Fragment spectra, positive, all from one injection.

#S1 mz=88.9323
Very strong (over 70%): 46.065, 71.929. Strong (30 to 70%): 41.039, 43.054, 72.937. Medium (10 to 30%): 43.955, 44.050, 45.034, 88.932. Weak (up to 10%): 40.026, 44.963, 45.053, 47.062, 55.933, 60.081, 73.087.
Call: Probably not a sample metabolite as such: iron adduct ion, FeHO2+.

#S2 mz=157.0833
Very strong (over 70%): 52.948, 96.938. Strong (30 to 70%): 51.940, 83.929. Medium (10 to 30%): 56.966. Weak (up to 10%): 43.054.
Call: Likely inorganic or metal-containing ion.

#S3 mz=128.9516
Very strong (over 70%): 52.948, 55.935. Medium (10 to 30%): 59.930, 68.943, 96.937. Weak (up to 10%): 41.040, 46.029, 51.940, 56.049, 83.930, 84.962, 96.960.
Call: Likely inorganic or metal-containing ion.

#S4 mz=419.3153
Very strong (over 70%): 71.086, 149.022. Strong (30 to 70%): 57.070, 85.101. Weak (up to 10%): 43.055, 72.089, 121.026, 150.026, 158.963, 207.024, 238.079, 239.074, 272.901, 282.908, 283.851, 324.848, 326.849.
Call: Candidate ion formulas, none certain: C26H43O4+ 0.81. If right, neutral C26H42O4, [M+H]+. Under C26H43O4+: peaks explained: 149.022 C8H5O3+, 85.101 C6H13+, 71.086 C5H11+, 57.070 C4H9+. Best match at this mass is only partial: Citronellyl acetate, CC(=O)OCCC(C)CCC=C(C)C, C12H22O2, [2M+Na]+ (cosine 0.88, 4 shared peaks).

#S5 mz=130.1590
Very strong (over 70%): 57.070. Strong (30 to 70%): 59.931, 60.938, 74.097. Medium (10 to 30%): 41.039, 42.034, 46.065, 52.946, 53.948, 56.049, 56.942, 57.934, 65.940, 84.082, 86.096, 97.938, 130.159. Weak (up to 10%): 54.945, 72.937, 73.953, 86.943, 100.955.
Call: Composition C8H20N+; not identified further.

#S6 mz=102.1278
Very strong (over 70%): 58.066 [C3H8N+ (loss of C3H8)], 74.097 [C4H12N+ (loss of C2H4)], 102.128 [precursor]. Strong (30 to 70%): 44.050 [C2H6N+ (loss of C4H10)], 46.065 [C2H8N+ (loss of C4H8)]. Medium (10 to 30%): 41.040, 72.081 [C4H10N+ (loss of C2H6)]. Weak (up to 10%): 43.018, 43.054, 45.033, 46.028, 57.070 [C4H9+ (loss of C2H7N)], 57.934, 72.043.
Call: Likely Triethylamine, CCN(CC)CC (C6H15N, [M+H]+). Class: Organonitrogen compounds.
Candidates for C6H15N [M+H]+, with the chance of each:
  Triethylamine, CCN(CC)CC 80%
  something else 20%

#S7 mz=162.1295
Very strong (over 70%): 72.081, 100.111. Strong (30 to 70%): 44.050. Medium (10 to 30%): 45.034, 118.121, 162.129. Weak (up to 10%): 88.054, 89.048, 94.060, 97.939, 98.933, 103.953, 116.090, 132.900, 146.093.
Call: By mass alone: 100.111 C6H14N+, 72.081 C4H10N+. No formula scored well. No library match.

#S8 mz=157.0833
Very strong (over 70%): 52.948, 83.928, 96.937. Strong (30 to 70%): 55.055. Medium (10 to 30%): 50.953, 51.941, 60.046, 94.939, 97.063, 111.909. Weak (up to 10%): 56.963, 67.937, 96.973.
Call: Likely inorganic or metal-containing ion.

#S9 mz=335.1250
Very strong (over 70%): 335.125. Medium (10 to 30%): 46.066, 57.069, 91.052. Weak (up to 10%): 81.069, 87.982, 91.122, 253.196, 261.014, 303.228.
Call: Tentative composition C19H20NaO4+.

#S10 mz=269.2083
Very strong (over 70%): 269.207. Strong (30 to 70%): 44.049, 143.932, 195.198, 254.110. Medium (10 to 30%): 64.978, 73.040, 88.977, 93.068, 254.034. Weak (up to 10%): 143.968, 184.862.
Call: By mass alone: 44.049 C2H6N+. No formula scored well. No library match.

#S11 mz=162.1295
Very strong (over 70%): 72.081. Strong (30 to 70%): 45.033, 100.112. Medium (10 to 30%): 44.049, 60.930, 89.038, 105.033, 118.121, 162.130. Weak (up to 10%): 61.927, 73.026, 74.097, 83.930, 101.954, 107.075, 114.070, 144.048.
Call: By mass alone: 100.112 C6H14N+, 89.038 C7H5+, 44.049 C2H6N+. No formula scored well. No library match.

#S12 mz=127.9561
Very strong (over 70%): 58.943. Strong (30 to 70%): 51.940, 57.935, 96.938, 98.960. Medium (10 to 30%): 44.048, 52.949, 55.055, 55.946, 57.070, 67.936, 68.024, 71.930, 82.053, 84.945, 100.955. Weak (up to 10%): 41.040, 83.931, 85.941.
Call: Likely inorganic or metal-containing ion.

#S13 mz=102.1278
Very strong (over 70%): 58.065 [C3H8N+ (loss of C3H8)]. Strong (30 to 70%): 46.065 [C2H8N+ (loss of C4H8)], 74.096 [C4H12N+ (loss of C2H4)], 102.127 [precursor]. Medium (10 to 30%): 41.039 [C3H5+ (loss of C3H11N)], 44.050, 57.069 [C4H9+ (loss of C2H7N)], 72.081 [C4H10N+ (loss of C2H6)]. Weak (up to 10%): 60.079, 74.060, 87.066.
Call: Likely Triethylamine, CCN(CC)CC (C6H15N, [M+H]+). Class: Organonitrogen compounds.
Candidates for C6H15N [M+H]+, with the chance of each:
  Triethylamine, CCN(CC)CC 80%
  something else 20%

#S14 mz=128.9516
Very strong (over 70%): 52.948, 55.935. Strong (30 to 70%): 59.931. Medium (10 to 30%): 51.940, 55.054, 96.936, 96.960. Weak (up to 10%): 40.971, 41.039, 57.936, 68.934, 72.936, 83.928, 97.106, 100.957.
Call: Likely inorganic or metal-containing ion.

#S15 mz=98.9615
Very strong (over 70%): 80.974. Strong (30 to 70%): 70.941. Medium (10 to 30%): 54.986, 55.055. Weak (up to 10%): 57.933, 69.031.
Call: Likely inorganic or metal-containing ion.

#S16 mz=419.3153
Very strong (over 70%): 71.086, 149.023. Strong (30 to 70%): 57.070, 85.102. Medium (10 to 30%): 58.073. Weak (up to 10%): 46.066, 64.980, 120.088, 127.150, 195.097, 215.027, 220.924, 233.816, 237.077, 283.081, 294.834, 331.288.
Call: Candidate ion formulas, none certain: C26H43O4+ 0.88. If right, neutral C26H42O4, [M+H]+. Under C26H43O4+: peaks explained: 149.023 C8H5O3+, 85.102 C6H13+, 71.086 C5H11+, 57.070 C4H9+. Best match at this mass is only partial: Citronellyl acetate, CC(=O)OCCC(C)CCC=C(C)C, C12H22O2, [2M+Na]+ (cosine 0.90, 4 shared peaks).

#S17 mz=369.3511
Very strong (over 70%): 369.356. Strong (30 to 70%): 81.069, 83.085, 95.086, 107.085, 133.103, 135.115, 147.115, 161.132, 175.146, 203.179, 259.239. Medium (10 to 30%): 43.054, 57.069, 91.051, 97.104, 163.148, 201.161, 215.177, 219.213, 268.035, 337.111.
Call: By mass alone: 163.148 C12H19+, 161.132 C12H17+, 107.085 C8H11+, 95.086 C7H11+, 83.085 C6H11+, 57.069 C4H9+, 43.054 C3H7+. No formula scored well. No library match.

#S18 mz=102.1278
Very strong (over 70%): 58.065 [C3H8N+ (loss of C3H8)], 102.127 [precursor]. Strong (30 to 70%): 46.066 [C2H8N+ (loss of C4H8)], 74.096 [C4H12N+ (loss of C2H4)]. Medium (10 to 30%): 44.050 [C2H6N+ (loss of C4H10)], 72.081 [C4H10N+ (loss of C2H6)]. Weak (up to 10%): 57.070 [C4H9+ (loss of C2H7N)], 84.077.
Call: Likely Triethylamine, CCN(CC)CC (C6H15N, [M+H]+).
Candidates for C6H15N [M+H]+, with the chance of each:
  Triethylamine, CCN(CC)CC 80%
  something else 20%

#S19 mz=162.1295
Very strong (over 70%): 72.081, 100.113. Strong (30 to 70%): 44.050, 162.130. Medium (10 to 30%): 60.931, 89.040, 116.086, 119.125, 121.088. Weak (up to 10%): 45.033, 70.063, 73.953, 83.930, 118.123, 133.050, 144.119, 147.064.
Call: By mass alone: 72.081 C4H10N+, 44.050 C2H6N+. No formula scored well. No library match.

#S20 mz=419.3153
Very strong (over 70%): 71.086 [C5H11+], 149.022 [C8H5O3+]. Strong (30 to 70%): 57.070 [C4H9+], 85.101 [C6H13+]. Medium (10 to 30%): 43.054 [C3H7+], 58.073, 64.978. Weak (up to 10%): 69.070 [C5H9+], 72.089, 90.976, 150.025, 250.175, 281.820, 282.905, 335.186.
Call: Tentative composition C26H43O4+. The call may need more than this one scan.

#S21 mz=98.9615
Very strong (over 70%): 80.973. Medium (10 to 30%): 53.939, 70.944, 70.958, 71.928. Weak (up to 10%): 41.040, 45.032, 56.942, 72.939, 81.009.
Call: Likely inorganic or metal-containing ion.

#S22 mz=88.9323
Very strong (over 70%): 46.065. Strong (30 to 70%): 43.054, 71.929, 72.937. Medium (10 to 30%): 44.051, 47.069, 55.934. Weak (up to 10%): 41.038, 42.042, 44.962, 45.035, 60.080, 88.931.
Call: Probably not a sample metabolite as such: iron adduct ion, FeHO2+.

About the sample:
Species: Homo sapiens
Instrument: 6545 Q-TOF LC/MS
Title: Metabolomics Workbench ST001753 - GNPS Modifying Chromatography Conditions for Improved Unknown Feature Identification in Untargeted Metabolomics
